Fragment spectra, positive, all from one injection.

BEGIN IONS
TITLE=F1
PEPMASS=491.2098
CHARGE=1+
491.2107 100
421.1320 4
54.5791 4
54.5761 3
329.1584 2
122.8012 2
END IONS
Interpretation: Best ion formula, uncertain: C20H36NaO12+. tR 297 s. Energy setting: 60.

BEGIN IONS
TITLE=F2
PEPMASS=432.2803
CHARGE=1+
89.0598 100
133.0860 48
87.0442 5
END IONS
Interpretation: [M+NH4]+ of C18H38O10, probably Nonaethylene glycol, OCCOCCOCCOCCOCCOCCOCCOCCOCCO. Class: Organooxygen compounds. (p = 0.85). tR 298 s. Energy setting: 60.
Structure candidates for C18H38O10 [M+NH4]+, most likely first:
Nonaethylene glycol, OCCOCCOCCOCCOCCOCCOCCOCCOCCO: 0.85
none of these: 0.15
Peak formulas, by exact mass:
m/z 87.0442 C4H7O2+
m/z 89.0598 C4H9O2+ (piece *CCOCCO)
m/z 133.0860 C6H13O3+ (piece *CCOCCOCCO)

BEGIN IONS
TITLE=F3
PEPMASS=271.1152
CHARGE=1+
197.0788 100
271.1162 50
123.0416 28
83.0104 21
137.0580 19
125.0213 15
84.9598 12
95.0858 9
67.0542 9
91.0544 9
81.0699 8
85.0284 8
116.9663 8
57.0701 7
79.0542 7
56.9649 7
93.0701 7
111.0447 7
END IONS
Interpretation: Best ion formula, uncertain: C11H20NaO6+. (p = 0.74). tR 298 s. Energy setting: 60.
Peak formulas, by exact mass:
m/z 57.0701 C4H9+
m/z 67.0542 C5H7+
m/z 79.0542 C6H7+ loss of C5H13NaO6
m/z 81.0699 C6H9+ loss of C5H11NaO6
m/z 83.0104 C2H4NaO2+ loss of C9H16O4
m/z 85.0284 C4H5O2+ loss of C7H15NaO4
m/z 91.0544 C7H7+ loss of C4H13NaO6
m/z 93.0701 C7H9+ loss of C4H11NaO6
m/z 95.0858 C7H11+ loss of C4H9NaO6
m/z 111.0447 C6H7O2+ loss of C5H13NaO4
m/z 123.0416 C5H8NaO2+ loss of C6H12O4
m/z 125.0213 C4H6NaO3+ loss of C7H14O3
m/z 137.0580 C6H10NaO2+ loss of C5H10O4
m/z 197.0788 C8H14NaO4+ loss of C3H6O2
m/z 271.1162 C11H20NaO6+ (precursor)

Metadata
Sample origin: Cormus domestica
Instrument: Thermo Q Exactive Orbitrap
Material: fruit
Method: positive mode, data-dependent top5 MS2
Time: T2 (ripening stage 2)
Extract: ethanol:water 4:1
Run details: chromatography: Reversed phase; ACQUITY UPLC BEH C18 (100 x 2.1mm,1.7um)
Project: Metabolomics analysis of Cormus domestica (L.) fruits and the valorisation of an ethnobotanical heritage of culinary and medicinal uses in Italy
